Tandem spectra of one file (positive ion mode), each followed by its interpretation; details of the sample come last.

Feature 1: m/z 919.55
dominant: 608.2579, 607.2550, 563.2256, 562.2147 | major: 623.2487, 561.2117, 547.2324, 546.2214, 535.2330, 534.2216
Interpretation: Tentative composition C55H73N4O8+. The selected precursor is its M+2 isotope peak. Observed at 9.8 min.

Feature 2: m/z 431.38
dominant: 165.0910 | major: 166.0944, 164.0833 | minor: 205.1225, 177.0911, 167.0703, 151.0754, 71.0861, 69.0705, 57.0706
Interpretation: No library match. No formula scored well. Fragments with one fitting formula: 71.0861 C5H11+, 69.0705 C5H9+, 57.0706 C4H9+. Observed at 9.8 min.

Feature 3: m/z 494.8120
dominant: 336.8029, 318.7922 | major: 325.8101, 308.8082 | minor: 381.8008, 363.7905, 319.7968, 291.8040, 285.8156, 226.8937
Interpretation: Likely inorganic or metal-containing ion. Observed at 9.7 min.

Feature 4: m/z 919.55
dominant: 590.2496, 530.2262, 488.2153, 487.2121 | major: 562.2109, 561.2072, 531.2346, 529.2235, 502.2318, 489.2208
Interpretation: Tentative composition C55H73N4O8+. The selected precursor is its M+2 isotope peak. Observed at 9.7 min.

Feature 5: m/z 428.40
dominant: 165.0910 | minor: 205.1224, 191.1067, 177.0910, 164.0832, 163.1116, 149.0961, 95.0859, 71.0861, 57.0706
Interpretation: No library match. No formula scored well. Fragments with one fitting formula: 95.0859 C7H11+, 71.0861 C5H11+, 57.0706 C4H9+. Observed at 9.7 min.

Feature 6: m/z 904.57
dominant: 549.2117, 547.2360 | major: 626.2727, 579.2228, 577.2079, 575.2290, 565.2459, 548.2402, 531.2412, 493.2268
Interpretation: Tentative composition C55H75N4O7+. Class: Tetrapyrroles and derivatives. The selected precursor is its M+1 isotope peak. Observed at 9.8 min.

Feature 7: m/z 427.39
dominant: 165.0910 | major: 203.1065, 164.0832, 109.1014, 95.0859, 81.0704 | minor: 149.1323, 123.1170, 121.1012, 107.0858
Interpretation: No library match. No formula scored well. Fragments with one fitting formula: 149.1323 C11H17+, 123.1170 C9H15+, 109.1014 C8H13+, 107.0858 C8H11+, 95.0859 C7H11+, 81.0704 C6H9+. Observed at 9.8 min.

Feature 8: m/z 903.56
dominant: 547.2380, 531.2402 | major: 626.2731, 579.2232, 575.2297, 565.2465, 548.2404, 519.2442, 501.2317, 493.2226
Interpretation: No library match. No formula scored well. Observed at 9.8 min.

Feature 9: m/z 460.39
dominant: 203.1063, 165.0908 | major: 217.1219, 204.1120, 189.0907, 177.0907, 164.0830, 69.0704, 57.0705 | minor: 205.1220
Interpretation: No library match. No formula scored well. Fragments with one fitting formula: 69.0704 C5H9+, 57.0705 C4H9+. Observed at 9.7 min.

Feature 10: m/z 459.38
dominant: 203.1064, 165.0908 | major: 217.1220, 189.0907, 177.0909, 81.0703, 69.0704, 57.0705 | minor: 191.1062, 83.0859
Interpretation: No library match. No formula scored well. Fragments with one fitting formula: 83.0859 C6H11+, 81.0703 C6H9+, 69.0704 C5H9+, 57.0705 C4H9+. Observed at 9.7 min.

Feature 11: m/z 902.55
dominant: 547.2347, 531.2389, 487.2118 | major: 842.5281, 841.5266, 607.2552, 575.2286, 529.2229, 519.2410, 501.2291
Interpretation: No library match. No formula scored well. Observed at 9.8 min.

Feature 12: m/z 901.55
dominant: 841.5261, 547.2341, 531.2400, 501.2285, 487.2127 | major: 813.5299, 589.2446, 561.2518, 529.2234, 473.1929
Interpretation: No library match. No formula scored well. Observed at 9.8 min.

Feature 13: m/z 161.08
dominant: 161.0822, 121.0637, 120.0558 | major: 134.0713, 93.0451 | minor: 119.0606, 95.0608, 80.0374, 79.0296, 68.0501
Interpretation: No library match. No formula scored well. Fragments with one fitting formula: 95.0608 C5H7N2+, 93.0451 C5H5N2+, 79.0296 C4H3N2+, 68.0501 C4H6N+. Observed at 9.7 min.

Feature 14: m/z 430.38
dominant: 165.0912 | minor: 205.1224, 191.1068, 177.0911, 166.0945, 164.0834, 163.1119, 149.0962, 71.0862, 57.0707
Interpretation: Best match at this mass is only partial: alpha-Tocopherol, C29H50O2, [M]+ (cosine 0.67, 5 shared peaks). No formula scored well. Fragments with one fitting formula: 163.1119 C11H15O+, 149.0962 C10H13O+, 71.0862 C5H11+, 57.0707 C4H9+. Observed at 9.7 min.

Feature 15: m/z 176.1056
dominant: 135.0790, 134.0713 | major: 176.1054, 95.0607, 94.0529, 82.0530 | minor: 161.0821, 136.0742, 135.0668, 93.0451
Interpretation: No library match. No formula scored well. Fragments with one fitting formula: 135.0668 C6H7N4+, 134.0713 C7H8N3+. Observed at 9.8 min.

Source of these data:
Sample origin: Euphorbiaceae
MS platform: Q-Exactive Plus
Study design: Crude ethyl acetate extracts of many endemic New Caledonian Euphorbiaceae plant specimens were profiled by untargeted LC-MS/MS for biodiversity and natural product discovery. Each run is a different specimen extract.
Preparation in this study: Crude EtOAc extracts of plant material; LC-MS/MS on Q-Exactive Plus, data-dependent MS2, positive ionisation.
Material: plant crude extract
Extract: ethyl acetate
Setting: New Caledonia
Method: Q-Exactive Plus, ddMS2, positive mode
Project: New Caledonian Euphorbiaceae part2
